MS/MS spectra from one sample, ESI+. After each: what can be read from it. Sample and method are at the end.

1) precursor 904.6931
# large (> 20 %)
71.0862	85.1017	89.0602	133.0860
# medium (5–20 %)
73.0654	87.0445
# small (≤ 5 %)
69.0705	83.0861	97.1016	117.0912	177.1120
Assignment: Low-mass fragments fit 89.0602 C4H9O2+, 87.0445 C4H7O2+, 85.1017 C6H13+, 73.0654 C4H9O+, 71.0862 C5H11+. No formula scored well. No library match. Elutes at 8.6 min.

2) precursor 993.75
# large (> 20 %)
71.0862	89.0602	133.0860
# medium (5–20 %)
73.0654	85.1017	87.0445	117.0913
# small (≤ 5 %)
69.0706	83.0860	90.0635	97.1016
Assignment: Ion C50H106NO17+, likely [M+NH4]+ of C50H102O17; structure open. What was isolated is the M+1 isotope of that ion. (p = 0.86). Elutes at 8.6 min.

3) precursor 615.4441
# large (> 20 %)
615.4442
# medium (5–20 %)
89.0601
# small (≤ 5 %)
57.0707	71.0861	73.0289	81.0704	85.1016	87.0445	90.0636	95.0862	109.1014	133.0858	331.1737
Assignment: Low-mass fragments fit 95.0862 C7H11+, 89.0601 C4H9O2+, 87.0445 C4H7O2+, 85.1016 C6H13+, 81.0704 C6H9+, 73.0289 C3H5O2+, 71.0861 C5H11+, 57.0707 C4H9+. No formula scored well. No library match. Elutes at 8.5 min.

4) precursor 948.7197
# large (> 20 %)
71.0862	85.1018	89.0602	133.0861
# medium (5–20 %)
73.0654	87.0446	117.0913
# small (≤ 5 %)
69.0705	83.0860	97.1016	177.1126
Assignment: Low-mass fragments fit 117.0913 C6H13O2+, 89.0602 C4H9O2+, 87.0446 C4H7O2+, 85.1018 C6H13+, 73.0654 C4H9O+, 71.0862 C5H11+. No formula scored well. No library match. Elutes at 8.6 min.

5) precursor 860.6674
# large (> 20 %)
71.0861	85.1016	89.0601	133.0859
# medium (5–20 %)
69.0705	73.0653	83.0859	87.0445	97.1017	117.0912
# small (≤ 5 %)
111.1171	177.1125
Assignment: Low-mass fragments fit 117.0912 C6H13O2+, 97.1017 C7H13+, 89.0601 C4H9O2+, 87.0445 C4H7O2+, 85.1016 C6H13+, 83.0859 C6H11+, 73.0653 C4H9O+, 71.0861 C5H11+, 69.0705 C5H9+. No formula scored well. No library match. Elutes at 8.6 min.

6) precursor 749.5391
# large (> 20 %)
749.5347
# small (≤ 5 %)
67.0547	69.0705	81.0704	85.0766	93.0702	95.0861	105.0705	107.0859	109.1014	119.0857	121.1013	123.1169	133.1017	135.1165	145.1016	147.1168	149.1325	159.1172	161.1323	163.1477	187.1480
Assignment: Low-mass fragments fit 119.0857 C9H11+, 109.1014 C8H13+, 107.0859 C8H11+, 105.0705 C8H9+, 95.0861 C7H11+, 93.0702 C7H9+, 85.0766 C4H9N2+, 81.0704 C6H9+, 69.0705 C5H9+, 67.0547 C5H7+. No formula scored well. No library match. Elutes at 8.4 min.

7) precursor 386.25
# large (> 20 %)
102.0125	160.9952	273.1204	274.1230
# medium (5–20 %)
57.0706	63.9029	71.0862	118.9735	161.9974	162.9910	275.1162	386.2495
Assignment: Ion formula probably C19H37N4S2+. What was isolated is the M+1 isotope of that ion. (p = 0.69). Elutes at 8.5 min.

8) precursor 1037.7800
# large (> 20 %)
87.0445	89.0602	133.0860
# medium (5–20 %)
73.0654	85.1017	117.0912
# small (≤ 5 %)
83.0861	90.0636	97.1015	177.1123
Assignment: Ion C52H110NO18+, likely [M+NH4]+ of C52H106O18; structure open. What was isolated is the M+1 isotope of that ion. (p = 0.74). Elutes at 8.6 min.

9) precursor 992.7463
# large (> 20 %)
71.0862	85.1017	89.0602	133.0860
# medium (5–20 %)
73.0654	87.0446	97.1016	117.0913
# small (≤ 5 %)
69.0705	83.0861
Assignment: Low-mass fragments fit 117.0913 C6H13O2+, 97.1016 C7H13+, 89.0602 C4H9O2+, 87.0446 C4H7O2+, 85.1017 C6H13+, 73.0654 C4H9O+, 71.0862 C5H11+. No formula scored well. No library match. Elutes at 8.6 min.

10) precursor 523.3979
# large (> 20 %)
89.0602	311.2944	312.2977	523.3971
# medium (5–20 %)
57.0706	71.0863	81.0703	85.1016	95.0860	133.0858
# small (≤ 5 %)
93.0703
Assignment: Low-mass fragments fit 95.0860 C7H11+, 89.0602 C4H9O2+, 85.1016 C6H13+, 81.0703 C6H9+, 71.0863 C5H11+, 57.0706 C4H9+. No formula scored well. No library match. Elutes at 8.5 min.

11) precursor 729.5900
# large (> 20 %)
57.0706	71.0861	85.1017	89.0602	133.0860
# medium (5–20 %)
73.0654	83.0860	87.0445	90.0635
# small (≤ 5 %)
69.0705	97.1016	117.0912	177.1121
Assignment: [M+NH4]+ of C38H78O11; a weak lead is CCCCCCCCCCCCCCCCCCOCCOCCOCCOCCOCCOCCOCCOCCOCCOCCO or something close to it. What was isolated is the M+1 isotope of that ion. (p = 0.54). Elutes at 8.6 min.

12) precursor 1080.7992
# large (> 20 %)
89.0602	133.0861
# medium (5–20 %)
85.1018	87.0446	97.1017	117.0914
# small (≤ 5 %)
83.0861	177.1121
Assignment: Low-mass fragments fit 117.0914 C6H13O2+, 97.1017 C7H13+, 89.0602 C4H9O2+, 87.0446 C4H7O2+, 85.1018 C6H13+. No formula scored well. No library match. Elutes at 8.5 min.

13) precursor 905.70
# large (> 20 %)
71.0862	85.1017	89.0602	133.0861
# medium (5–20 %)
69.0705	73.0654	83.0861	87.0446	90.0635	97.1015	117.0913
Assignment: Ion C46H98NO15+, likely [M+NH4]+ of C46H94O15; structure open. Class: Organooxygen compounds. What was isolated is the M+1 isotope of that ion. (p = 0.82). Elutes at 8.6 min.

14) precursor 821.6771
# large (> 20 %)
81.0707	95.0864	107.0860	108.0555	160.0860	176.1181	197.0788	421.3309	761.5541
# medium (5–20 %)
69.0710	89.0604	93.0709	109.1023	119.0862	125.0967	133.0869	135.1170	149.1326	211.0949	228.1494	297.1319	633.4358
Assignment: Low-mass fragments fit 125.0967 C8H13O+, 119.0862 C9H11+, 108.0555 C5H6N3+, 107.0860 C8H11+, 89.0604 C4H9O2+, 81.0707 C6H9+. No formula scored well. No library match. Elutes at 8.5 min.

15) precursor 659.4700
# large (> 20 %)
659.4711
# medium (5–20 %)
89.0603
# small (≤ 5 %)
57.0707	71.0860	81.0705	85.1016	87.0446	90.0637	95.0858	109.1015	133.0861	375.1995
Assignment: Low-mass fragments fit 109.1015 C8H13+, 95.0858 C7H11+, 89.0603 C4H9O2+, 87.0446 C4H7O2+, 71.0860 C5H11+, 57.0707 C4H9+. No formula scored well. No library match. Elutes at 8.5 min.

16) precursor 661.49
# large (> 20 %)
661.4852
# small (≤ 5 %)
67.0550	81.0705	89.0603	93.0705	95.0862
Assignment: Low-mass fragments fit 95.0862 C7H11+, 93.0705 C7H9+, 89.0603 C4H9O2+, 81.0705 C6H9+, 67.0550 C5H7+. No formula scored well. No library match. Elutes at 8.5 min.

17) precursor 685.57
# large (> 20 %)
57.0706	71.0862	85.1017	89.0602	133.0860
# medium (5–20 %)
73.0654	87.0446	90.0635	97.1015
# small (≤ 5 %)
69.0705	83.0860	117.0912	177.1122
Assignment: Low-mass fragments fit 97.1015 C7H13+, 89.0602 C4H9O2+, 87.0446 C4H7O2+, 85.1017 C6H13+, 73.0654 C4H9O+, 71.0862 C5H11+, 57.0706 C4H9+. No formula scored well. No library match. Elutes at 8.6 min.

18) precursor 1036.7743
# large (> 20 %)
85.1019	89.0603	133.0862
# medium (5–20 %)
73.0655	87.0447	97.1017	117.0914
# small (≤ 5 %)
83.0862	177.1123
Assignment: Low-mass fragments fit 117.0914 C6H13O2+, 97.1017 C7H13+, 89.0603 C4H9O2+, 87.0447 C4H7O2+, 85.1019 C6H13+, 73.0655 C4H9O+. No formula scored well. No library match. Elutes at 8.5 min.

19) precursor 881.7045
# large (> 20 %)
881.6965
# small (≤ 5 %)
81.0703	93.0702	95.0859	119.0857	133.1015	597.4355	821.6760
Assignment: Low-mass fragments fit 119.0857 C9H11+, 95.0859 C7H11+, 93.0702 C7H9+, 81.0703 C6H9+. No formula scored well. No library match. Elutes at 8.5 min.

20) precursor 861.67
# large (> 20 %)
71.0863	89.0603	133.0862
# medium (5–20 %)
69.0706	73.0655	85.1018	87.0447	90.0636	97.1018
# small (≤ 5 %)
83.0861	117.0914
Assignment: Ion C44H94NO14+, likely [M+NH4]+ of C44H90O14; structure open. What was isolated is the M+1 isotope of that ion. (p = 0.81). Elutes at 8.6 min.

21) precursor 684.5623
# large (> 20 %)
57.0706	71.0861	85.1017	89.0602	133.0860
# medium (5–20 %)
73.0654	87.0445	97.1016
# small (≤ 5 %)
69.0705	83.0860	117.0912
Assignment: Low-mass fragments fit 97.1016 C7H13+, 89.0602 C4H9O2+, 87.0445 C4H7O2+, 85.1017 C6H13+, 73.0654 C4H9O+, 71.0861 C5H11+, 57.0706 C4H9+. No formula scored well. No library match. Elutes at 8.6 min.

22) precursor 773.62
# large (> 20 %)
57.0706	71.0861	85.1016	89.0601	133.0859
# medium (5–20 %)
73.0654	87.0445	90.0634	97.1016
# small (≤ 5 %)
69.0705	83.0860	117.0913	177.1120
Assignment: Ion formula probably C40H86NO12+. What was isolated is the M+1 isotope of that ion. (p = 0.65). Elutes at 8.6 min.

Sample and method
Organism or sample type: Euphorbiaceae
Mass spectrometer: Q-Exactive Plus
Preparation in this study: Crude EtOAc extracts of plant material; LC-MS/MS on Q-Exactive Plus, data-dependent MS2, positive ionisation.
Study design: Crude ethyl acetate extracts of many endemic New Caledonian Euphorbiaceae plant specimens were profiled by untargeted LC-MS/MS for biodiversity and natural product discovery. Each run is a different specimen extract.
Sample metadata: material: plant crude extract; setting: New Caledonia; extract: ethyl acetate; method: Q-Exactive Plus, ddMS2, positive mode
Data set: New Caledonian Euphorbiaceae part2
Accession: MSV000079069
